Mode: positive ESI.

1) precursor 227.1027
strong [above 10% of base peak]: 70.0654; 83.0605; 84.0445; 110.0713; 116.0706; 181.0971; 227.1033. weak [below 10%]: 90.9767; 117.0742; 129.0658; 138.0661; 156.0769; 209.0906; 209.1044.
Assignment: The ion is C10H15N2O4+. Likely class: Carboxylic acids and derivatives. Confidence 1.00. Observed at 25 s.
Peak assignments: 70.0654: C4H8N+; 83.0605: C4H7N2+; 84.0445: C4H6NO+; 116.0706: C5H10NO2+; 129.0658: C5H9N2O2+ (C5H6O2 lost); 181.0971: C9H13N2O2+ (CH2O2 lost); 227.1033: C10H15N2O4+ (precursor)

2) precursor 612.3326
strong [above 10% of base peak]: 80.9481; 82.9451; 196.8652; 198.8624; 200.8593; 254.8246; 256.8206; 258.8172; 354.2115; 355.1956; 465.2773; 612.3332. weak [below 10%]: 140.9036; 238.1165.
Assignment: The ion is C25H47N7NaO9+. Another ion of the same compound would help confirm this. Some main peaks are unassigned, so the spectrum may be mixed. Observed at 26 s.

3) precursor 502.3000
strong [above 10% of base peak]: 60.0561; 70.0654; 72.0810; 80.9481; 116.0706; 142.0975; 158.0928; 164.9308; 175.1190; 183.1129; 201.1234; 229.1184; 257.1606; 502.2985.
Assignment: C21H40N7O7+; most likely C21H39N7O7 as [M+H]+. No structure assigned. Confidence 0.89. Observed at 32 s.
Peak assignments: 70.0654: C4H8N+; 72.0810: C4H10N+; 116.0706: C5H10NO2+; 142.0975: C6H12N3O+; 158.0928: C6H12N3O2+; 175.1190: C6H15N4O2+; 183.1129: C9H15N2O2+; 201.1234: C9H17N2O3+; 229.1184: C10H17N2O4+; 257.1606: C11H21N4O3+; 502.2985: C21H40N7O7+ (precursor)
Ranked candidates for C21H39N7O7 [M+H]+: CC(C)C(NC(=O)C(N)CCC(=O)O)C(=O)NC(C(=O)NC(CCCNC(=N)N)C(=O)O)C(C)C (in silico): 10%; CC(C)C(N)C(=O)NC(CCC(=O)O)C(=O)NC(C(=O)NC(CCCNC(=N)N)C(=O)O)C(C)C (in silico): 6%; other: 84%

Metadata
Source given for the study: food fermentation metagenome
Instrument: Q Exactive
Study design: Untargeted metabolomics of cheese-associated microbial cultures, including bacterial and fungal isolates grown alone and in co-culture with E. coli strains. The design includes monocultures and pairwise co-cultures plus solvent, wash and standard runs.
Preparation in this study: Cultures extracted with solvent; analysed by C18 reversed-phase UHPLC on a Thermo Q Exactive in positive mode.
Run details: method: C18 RP-UHPLC positive, Q Exactive
Study: cheese cultures - Jan 2018
Tags: cheese, bacteria, fungi, untargeted
